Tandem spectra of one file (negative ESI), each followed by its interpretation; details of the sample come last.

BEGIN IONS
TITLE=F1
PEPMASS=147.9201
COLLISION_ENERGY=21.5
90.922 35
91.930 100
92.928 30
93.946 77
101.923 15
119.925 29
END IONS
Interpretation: Likely inorganic or metal-containing ion. It comes off at 5.8 min.

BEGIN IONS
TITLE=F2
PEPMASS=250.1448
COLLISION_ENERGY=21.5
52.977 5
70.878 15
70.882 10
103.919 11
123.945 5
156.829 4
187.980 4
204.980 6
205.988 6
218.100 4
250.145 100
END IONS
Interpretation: Likely inorganic or metal-containing ion. A better scan would help confirm this. It comes off at 5.8 min.

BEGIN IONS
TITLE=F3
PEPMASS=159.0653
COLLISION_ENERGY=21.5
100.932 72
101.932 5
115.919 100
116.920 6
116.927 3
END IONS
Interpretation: Likely inorganic or metal-containing ion. The spectrum may be mixed. It comes off at 5.8 min.

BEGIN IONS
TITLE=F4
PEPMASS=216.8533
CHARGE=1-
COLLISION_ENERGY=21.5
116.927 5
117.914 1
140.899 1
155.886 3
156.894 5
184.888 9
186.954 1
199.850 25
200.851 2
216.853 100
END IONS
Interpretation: Likely inorganic or metal-containing ion. It comes off at 5.8 min.

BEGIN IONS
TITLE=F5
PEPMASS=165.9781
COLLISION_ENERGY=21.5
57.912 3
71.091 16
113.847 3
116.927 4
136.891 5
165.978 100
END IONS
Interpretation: Likely inorganic or metal-containing ion. It comes off at 5.8 min.

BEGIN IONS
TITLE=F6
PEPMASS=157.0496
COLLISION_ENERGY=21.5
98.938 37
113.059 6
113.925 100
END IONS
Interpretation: Likely inorganic or metal-containing ion. The spectrum may be mixed. It comes off at 5.8 min.

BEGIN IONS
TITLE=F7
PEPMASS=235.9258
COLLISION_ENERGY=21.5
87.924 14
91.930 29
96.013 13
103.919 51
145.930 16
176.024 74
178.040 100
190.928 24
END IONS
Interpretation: Likely inorganic or metal-containing ion. It comes off at 5.8 min.

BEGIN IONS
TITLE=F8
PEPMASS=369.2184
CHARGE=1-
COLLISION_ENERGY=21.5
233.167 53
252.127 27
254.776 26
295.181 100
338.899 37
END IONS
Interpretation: Ion formula probably C22H29N2O3-. A better scan would help confirm this. It comes off at 5.8 min.
Assigned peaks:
- 233.167 C14H21N2O-
- 252.127 C16H16N2O-•
- 295.181 C19H23N2O- (C3H6O2 lost)

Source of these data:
Source: Solanum lycopersicum
Acquired on: Thermo Q Exactive Plus Orbitrap
Sample: extract: isopropanol/chloroform/methanol lipid extraction; treatment: hypoxia (48 h waterlogging); method: C30 reversed phase, negative mode; strain: Moneymaker; material: roots; chromatography: Reversed phase; Thermo Accucore C30 (150 x 2.1mm,2.6um)
Title: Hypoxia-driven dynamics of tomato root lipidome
